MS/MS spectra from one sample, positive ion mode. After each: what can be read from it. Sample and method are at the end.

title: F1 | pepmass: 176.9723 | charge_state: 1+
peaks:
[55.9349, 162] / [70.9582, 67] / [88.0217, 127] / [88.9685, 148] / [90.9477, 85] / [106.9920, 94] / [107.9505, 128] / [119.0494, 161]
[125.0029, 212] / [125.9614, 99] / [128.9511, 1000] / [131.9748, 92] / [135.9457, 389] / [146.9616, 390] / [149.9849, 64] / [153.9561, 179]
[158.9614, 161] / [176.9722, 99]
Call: Likely inorganic or metal-containing ion. Retention 0.1 min.

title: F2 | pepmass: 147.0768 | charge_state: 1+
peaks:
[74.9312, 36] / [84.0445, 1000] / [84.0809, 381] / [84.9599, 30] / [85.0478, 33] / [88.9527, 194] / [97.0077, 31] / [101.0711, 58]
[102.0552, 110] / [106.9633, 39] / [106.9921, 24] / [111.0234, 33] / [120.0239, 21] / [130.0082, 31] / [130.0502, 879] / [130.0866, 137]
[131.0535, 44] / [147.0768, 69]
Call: Precursor loses NH3 to 130.0502, CH3NO to 102.0552. Fragments: 130.0502 C5H8NO3+, 84.0445 C4H6NO+. [M+H]+ of C5H10N2O3, probably Glutamine, NC(=O)CCC(N)C(=O)O. Likely class: Carboxylic acids and derivatives. Retention 0.3 min.
Ranked candidates for C5H10N2O3 [M+H]+: Glutamine, NC(=O)CCC(N)C(=O)O (0.88); none of these (0.12)

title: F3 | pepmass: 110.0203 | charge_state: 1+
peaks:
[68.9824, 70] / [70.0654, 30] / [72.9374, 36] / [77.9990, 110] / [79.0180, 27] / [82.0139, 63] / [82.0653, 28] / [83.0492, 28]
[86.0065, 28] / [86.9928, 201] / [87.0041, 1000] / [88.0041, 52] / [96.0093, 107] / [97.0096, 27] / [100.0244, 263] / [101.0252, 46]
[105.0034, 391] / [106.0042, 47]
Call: Likely magnesium adduct ion: MgC2H4N3O+. Retention 0.1 min.

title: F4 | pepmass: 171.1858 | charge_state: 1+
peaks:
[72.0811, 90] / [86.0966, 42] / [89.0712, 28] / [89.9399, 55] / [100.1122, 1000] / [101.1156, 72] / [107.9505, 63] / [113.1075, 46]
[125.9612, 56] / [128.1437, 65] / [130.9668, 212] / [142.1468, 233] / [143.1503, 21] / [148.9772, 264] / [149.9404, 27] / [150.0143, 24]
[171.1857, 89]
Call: Fragment formulas: 128.1437 C8H18N+, 113.1075 C6H13N2+, 100.1122 C6H14N+, 86.0966 C5H12N+, 72.0811 C4H10N+. Ion C10H23N2+, likely [M+H]+ of C10H22N2; structure open. Retention 0.1 min.
Ranked candidates for C10H22N2 [M+H]+: N,N,N',N'-tetraethylethene-1,2-diamine, CCN(C=CN(CC)CC)CC (0.17); none of these (0.83)

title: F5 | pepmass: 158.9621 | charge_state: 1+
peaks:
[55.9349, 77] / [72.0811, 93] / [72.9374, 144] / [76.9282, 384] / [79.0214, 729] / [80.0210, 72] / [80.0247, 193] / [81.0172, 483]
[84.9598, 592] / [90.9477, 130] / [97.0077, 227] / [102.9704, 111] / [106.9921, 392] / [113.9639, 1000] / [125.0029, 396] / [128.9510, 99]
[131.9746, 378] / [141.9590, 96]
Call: Likely inorganic or metal-containing ion. A better scan would help confirm this. Retention 0.2 min.

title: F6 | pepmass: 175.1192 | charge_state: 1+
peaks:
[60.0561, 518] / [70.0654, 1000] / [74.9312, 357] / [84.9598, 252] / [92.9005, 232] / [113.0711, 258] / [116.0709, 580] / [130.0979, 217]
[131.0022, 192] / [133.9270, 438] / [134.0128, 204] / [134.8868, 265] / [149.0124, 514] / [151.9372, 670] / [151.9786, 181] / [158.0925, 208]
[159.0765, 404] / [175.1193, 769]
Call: Precursor loses NH3 to 158.0925, CH3NO to 130.0979. Fragments: 116.0709 C5H10NO2+, 70.0654 C4H8N+. Tentatively Arginine, NC(N)=NCCCC(N)C(=O)O (C6H14N4O2, [M+H]+). Much of the strong signal is not assigned to this ion. Retention 0.2 min.

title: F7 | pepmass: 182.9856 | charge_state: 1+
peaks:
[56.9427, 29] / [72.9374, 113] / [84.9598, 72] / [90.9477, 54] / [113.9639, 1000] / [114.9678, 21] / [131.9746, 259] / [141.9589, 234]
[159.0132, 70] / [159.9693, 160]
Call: Likely inorganic or metal-containing ion. Retention 0.3 min.

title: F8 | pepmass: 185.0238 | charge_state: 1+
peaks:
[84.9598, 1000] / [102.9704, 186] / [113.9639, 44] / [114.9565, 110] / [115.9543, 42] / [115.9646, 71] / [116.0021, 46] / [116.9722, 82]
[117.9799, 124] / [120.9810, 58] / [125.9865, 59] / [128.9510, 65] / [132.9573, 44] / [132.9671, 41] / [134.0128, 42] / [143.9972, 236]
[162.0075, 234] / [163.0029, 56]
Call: Likely inorganic or metal-containing ion. Retention 0.3 min.

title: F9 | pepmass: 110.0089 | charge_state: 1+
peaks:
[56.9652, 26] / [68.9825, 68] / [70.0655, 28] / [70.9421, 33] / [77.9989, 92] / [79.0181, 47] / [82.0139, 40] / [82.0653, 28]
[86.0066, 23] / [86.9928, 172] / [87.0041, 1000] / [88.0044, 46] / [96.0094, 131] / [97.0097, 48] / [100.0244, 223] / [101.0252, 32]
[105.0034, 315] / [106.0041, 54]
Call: Likely magnesium adduct ion: MgC3H4NO2+. Retention 0.1 min.

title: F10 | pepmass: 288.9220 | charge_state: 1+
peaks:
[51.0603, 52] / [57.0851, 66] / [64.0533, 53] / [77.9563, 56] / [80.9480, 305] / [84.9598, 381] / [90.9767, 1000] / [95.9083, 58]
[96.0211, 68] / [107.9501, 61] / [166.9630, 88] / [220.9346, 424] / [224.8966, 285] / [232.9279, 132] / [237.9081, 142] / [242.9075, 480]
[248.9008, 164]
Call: Likely inorganic or metal-containing ion. Retention 0.2 min.

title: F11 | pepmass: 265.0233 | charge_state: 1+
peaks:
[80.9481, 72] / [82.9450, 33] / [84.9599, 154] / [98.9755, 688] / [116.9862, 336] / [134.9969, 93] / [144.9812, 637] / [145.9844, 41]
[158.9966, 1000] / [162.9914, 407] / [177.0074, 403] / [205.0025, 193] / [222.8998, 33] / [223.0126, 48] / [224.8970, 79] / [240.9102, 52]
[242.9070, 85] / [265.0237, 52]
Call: Likely calcium adduct ion: CaC7H13O8+. Retention 0.3 min.

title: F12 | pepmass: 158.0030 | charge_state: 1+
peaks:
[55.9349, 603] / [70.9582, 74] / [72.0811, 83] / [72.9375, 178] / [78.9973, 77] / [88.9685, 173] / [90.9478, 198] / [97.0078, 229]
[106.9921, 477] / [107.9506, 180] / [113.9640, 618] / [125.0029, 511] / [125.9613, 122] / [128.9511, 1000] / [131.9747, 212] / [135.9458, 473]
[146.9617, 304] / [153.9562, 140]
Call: Likely inorganic or metal-containing ion. Retention 0.1 min.

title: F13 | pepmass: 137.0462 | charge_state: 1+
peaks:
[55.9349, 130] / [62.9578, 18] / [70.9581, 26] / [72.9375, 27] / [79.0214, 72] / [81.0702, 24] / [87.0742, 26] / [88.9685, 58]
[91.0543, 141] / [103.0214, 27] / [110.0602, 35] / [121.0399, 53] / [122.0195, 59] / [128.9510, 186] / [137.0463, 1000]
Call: Composition C5H5N4O+; not identified further. A better scan would help confirm this. Retention 0.3 min.

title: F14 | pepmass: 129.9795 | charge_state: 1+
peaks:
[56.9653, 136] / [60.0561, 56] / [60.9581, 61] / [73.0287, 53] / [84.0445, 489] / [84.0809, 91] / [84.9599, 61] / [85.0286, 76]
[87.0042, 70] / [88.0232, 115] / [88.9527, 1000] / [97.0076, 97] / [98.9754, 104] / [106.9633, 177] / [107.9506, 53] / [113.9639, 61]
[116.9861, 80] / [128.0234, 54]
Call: Likely nickel adduct ion: NiC3H6NO+. Retention 0.2 min.

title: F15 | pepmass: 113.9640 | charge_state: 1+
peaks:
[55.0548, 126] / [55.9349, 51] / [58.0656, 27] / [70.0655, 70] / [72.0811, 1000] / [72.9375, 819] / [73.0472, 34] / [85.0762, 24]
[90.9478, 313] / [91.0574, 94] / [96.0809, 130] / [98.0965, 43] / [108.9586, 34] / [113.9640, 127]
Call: Likely iron adduct ion: FeC2H4NO+. A better scan would help confirm this. Retention 0.1 min.

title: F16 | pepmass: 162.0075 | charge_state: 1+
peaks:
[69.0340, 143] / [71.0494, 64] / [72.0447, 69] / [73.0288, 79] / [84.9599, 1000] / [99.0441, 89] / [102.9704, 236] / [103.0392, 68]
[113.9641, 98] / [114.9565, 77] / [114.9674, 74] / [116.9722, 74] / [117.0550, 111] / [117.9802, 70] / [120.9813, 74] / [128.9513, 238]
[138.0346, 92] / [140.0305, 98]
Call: Likely inorganic or metal-containing ion. Retention 0.3 min.

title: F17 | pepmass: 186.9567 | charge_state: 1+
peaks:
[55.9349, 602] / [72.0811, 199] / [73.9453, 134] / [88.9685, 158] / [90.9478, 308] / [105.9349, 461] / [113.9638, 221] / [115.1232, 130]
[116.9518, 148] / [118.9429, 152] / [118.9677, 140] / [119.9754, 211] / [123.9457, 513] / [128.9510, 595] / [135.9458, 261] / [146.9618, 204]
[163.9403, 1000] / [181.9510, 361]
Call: Likely inorganic or metal-containing ion. Retention 0.1 min.

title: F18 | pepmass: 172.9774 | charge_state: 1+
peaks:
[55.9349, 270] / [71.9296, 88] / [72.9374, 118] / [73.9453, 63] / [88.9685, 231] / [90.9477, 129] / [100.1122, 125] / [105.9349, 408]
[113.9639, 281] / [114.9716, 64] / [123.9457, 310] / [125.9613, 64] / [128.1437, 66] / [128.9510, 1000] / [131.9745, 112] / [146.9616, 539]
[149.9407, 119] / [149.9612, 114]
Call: Likely inorganic or metal-containing ion. Retention 0.3 min.

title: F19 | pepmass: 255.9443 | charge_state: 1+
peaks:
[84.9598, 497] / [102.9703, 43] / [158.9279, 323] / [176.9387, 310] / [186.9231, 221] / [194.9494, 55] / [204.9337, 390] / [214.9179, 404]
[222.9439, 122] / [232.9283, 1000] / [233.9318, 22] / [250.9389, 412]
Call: Likely inorganic or metal-containing ion. Retention 0.2 min.

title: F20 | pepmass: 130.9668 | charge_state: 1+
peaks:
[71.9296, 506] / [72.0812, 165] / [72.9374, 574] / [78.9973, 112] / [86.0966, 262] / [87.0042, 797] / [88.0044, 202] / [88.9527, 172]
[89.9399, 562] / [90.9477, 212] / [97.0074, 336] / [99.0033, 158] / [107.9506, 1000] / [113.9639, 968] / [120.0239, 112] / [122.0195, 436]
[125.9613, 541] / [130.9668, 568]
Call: Likely iron adduct ion: FeC2H5NO2+. Retention 0.1 min.

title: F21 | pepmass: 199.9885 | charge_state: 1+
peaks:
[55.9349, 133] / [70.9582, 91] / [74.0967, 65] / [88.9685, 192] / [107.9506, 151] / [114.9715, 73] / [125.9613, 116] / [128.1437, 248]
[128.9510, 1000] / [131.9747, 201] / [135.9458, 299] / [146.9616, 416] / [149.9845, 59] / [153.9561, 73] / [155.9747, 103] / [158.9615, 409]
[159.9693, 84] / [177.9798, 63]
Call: Likely inorganic or metal-containing ion. Retention 0.1 min.

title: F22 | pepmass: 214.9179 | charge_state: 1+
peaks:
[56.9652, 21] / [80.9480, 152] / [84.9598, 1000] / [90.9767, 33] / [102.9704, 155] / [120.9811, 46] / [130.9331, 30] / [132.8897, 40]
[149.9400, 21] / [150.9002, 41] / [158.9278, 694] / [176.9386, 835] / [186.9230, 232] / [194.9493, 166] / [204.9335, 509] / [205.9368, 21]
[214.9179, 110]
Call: Likely inorganic or metal-containing ion. Retention 0.2 min.

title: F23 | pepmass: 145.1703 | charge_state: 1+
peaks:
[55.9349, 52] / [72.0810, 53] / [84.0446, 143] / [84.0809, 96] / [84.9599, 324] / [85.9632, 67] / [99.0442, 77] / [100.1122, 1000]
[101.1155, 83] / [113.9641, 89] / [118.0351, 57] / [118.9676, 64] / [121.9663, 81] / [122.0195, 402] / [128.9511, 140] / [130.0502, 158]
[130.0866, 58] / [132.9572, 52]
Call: Precursor loses C2H7N to 100.1122. Main product ions: 100.1122 C6H14N+, 72.0810 C4H10N+. Ion C8H21N2+, likely [M+H]+ of C8H20N2; structure open. Much of the strong signal is not assigned to this ion. Retention 0.3 min.

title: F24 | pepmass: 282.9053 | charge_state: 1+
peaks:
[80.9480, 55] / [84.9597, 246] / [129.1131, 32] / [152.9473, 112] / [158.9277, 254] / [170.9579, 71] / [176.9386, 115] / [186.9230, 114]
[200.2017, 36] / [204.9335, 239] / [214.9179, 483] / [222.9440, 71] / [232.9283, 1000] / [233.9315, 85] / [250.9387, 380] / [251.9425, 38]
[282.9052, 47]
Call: Likely inorganic or metal-containing ion. Retention 0.2 min.

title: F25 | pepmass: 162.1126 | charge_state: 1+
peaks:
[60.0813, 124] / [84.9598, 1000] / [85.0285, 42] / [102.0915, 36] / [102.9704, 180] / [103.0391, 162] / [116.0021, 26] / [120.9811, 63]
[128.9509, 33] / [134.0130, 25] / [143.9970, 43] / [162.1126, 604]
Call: Precursor loses C3H9N to 103.0391. Fragments: 103.0391 C4H7O3+, 85.0285 C4H5O2+, 60.0813 C3H10N+. Composition C7H16NO3+; not identified further. Much of the strong signal is not assigned to this ion. Retention 0.3 min.

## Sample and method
Sample metadata: blank injection
Repository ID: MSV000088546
